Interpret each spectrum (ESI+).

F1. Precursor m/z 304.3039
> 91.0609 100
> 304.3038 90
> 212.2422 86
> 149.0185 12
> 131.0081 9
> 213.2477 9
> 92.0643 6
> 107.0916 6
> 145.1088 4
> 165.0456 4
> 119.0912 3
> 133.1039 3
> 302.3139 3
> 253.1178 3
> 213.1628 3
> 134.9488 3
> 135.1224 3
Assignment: Tentative composition C21H38N+. This scan alone may not settle the call. Much of the strong signal is not assigned to this ion. Observed at 384 s.

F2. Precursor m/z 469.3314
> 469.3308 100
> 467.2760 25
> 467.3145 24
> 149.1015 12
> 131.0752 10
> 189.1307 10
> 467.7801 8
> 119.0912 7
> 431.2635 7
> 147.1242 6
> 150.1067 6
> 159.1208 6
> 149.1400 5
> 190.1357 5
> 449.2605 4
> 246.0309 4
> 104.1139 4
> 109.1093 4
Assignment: Small ions: 149.1400 C5H17N4O+, 147.1242 C5H15N4O+. Observed at 389 s.

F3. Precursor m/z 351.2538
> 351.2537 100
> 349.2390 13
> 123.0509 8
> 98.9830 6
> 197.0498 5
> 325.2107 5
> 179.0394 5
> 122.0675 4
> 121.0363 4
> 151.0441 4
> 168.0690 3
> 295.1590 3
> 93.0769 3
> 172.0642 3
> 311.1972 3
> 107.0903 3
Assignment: Ion formula C19H36NaO4+; adduct and structure open. Another ion of the same compound would help confirm this. Observed at 391 s.

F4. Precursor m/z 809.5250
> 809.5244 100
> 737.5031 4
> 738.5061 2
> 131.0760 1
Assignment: Tentative composition C39H78NaO15+. Another ion of the same compound would help confirm this. Observed at 392 s.

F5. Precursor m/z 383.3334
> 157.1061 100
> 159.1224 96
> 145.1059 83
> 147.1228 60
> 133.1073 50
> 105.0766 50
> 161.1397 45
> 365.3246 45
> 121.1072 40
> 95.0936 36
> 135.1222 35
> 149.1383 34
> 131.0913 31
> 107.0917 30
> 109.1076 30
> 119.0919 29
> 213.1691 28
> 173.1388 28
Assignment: Ion formula C27H43O+; adduct and structure open. Much of the strong signal is not assigned to this ion. Observed at 399 s.

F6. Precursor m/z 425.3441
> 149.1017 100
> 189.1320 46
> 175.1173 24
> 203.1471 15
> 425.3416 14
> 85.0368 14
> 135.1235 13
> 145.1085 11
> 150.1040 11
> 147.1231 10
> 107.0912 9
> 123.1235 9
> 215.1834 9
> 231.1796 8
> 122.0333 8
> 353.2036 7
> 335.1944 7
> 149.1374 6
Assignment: Tentative composition C29H45O2+. Much of the strong signal is not assigned to this ion. Observed at 399 s.

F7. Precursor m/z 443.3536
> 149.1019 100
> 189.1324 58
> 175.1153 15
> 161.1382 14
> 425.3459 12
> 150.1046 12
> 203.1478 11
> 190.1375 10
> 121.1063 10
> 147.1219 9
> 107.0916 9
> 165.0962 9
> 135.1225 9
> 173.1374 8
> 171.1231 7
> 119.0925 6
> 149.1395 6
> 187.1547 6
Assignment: Ion formula C29H47O3+; adduct and structure open. This scan alone may not settle the call. Much of the strong signal is not assigned to this ion. Observed at 400 s.

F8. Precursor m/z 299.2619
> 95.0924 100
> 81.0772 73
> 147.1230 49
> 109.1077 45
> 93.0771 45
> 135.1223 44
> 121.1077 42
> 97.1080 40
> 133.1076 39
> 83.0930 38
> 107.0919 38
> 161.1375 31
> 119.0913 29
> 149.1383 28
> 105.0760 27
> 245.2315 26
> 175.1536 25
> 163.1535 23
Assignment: Tentative composition C18H35O3+. Another ion of the same compound would help confirm this. Much of the strong signal is not assigned to this ion. Observed at 403 s.

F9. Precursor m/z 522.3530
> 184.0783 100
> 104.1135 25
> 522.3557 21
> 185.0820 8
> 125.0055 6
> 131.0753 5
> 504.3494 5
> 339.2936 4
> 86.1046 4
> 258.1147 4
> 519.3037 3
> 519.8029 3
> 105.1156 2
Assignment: Tentative composition C26H53NO7P+. This scan alone may not settle the call. Observed at 405 s.
Fragment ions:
522.3557 = precursor
504.3494 = C26H51NO6P+ (H2O lost)
184.0783 = C12H10NO+

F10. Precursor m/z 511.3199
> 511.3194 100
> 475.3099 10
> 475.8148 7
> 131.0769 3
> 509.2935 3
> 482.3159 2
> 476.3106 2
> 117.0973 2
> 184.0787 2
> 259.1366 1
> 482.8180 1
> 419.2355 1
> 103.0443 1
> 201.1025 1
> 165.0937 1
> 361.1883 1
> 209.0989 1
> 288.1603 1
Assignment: Tentative composition C26H49NaO6P+. Another ion of the same compound would help confirm this. Observed at 408 s.

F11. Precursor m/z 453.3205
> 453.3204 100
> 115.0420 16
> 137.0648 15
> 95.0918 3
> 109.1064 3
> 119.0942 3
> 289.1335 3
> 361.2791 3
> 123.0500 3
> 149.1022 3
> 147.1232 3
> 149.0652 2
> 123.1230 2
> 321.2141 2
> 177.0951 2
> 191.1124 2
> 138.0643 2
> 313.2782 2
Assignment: Ion formula C24H46NaO6+; adduct and structure open. This scan alone may not settle the call. Observed at 410 s.

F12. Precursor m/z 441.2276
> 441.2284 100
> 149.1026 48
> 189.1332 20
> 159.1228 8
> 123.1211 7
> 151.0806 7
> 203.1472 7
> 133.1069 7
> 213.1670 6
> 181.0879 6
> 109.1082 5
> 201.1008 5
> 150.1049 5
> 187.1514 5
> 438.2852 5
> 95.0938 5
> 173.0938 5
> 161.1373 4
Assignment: Tentative composition C24H34NaO6+. This scan alone may not settle the call. Observed at 414 s.

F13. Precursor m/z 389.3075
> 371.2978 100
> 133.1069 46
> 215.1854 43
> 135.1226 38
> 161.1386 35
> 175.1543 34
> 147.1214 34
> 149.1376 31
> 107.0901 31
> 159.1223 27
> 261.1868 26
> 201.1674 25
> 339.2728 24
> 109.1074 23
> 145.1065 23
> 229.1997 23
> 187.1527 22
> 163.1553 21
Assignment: Ion formula C25H41O3+; adduct and structure open. This scan alone may not settle the call. Much of the strong signal is not assigned to this ion. Observed at 419 s.

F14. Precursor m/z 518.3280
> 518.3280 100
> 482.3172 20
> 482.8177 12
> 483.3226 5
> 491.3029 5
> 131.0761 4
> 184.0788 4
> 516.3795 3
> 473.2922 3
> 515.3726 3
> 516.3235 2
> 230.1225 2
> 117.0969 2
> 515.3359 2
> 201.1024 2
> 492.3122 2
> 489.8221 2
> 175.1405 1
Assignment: Tentative composition C26H49NO7P+. This scan alone may not settle the call. Observed at 419 s.

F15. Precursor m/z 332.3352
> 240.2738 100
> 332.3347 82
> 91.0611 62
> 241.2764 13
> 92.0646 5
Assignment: Tentative composition C23H42N+. This scan alone may not settle the call. Much of the strong signal is not assigned to this ion. Observed at 421 s.

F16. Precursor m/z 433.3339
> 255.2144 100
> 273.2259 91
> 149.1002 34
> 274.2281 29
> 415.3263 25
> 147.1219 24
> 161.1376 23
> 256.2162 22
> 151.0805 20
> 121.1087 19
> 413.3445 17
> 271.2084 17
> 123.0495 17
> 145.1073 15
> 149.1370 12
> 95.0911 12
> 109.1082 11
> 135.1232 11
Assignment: Tentative composition C27H45O4+. Much of the strong signal is not assigned to this ion. Observed at 426 s.

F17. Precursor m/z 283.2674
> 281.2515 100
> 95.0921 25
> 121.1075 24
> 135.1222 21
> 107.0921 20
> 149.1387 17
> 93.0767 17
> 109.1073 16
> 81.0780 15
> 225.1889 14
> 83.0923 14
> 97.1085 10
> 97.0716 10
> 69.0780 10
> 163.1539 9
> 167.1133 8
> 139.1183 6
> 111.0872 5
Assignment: Tentative composition C18H35O2+. Much of the strong signal is not assigned to this ion. Observed at 430 s.

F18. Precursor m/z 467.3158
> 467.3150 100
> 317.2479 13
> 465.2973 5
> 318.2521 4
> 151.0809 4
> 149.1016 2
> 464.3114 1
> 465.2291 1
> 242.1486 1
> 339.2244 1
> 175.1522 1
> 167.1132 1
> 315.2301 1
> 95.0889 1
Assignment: Tentative composition C28H44NaO4+. This scan alone may not settle the call. Observed at 430 s.
Fragment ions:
467.3150 = precursor
315.2301 = C19H32NaO2+

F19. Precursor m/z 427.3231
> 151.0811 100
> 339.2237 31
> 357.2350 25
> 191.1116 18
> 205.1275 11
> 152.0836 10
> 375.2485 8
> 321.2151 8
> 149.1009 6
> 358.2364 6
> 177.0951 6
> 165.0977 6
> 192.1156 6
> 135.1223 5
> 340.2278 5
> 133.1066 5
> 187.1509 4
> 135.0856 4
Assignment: Tentative composition C28H43O3+. Much of the strong signal is not assigned to this ion. Observed at 433 s.

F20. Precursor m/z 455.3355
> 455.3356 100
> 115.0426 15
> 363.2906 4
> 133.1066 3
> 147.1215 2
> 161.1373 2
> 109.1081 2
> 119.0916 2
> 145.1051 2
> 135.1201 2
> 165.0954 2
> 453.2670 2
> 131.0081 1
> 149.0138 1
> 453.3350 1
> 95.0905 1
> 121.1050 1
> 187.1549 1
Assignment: Tentative composition C24H48NaO6+. This scan alone may not settle the call. Observed at 435 s.

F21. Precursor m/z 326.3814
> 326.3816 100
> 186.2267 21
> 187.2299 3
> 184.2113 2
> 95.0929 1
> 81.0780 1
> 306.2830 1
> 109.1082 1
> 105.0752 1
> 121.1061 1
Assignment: Ion formula C22H48N+; adduct and structure open. This scan alone may not settle the call. Observed at 440 s.

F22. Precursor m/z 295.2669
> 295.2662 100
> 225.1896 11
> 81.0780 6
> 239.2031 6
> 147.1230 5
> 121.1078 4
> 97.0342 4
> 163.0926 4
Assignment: Tentative composition C19H35O2+. This scan alone may not settle the call. Observed at 443 s.

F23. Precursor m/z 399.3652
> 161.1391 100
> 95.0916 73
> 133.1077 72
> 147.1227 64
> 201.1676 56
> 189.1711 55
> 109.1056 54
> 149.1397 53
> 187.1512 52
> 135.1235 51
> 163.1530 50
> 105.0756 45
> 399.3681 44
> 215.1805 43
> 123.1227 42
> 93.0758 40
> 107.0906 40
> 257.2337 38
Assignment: Tentative composition C28H47O+. This scan alone may not settle the call. Observed at 456 s.

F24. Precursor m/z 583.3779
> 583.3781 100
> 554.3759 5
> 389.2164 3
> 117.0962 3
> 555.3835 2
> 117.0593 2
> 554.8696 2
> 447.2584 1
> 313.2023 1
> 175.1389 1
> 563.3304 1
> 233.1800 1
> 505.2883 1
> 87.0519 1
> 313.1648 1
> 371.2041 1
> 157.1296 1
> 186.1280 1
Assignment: Mass differences fit CO to 555.3835. Observed at 470 s.

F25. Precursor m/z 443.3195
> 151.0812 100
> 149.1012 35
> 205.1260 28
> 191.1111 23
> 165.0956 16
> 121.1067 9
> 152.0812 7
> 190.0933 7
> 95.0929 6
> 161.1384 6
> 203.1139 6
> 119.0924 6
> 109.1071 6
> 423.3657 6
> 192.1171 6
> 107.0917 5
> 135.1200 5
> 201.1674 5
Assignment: Tentative composition C28H43O4+. This scan alone may not settle the call. Much of the strong signal is not assigned to this ion. Observed at 471 s.

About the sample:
Source: Mus musculus
MS platform: impact
Study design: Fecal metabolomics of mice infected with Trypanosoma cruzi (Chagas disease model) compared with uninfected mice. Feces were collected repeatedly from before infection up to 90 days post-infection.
Sample: infection phase: post; material: feces; method: LC-MS C18 positive ESI, maXis Impact; health: Chagas disease (infected); extract: 50% methanol; latitude and longitude as deposited: 32.84 N, 117.26 W; time: day 90 post-infection; treatment: Trypanosoma cruzi infection (CL+Luc)
Repository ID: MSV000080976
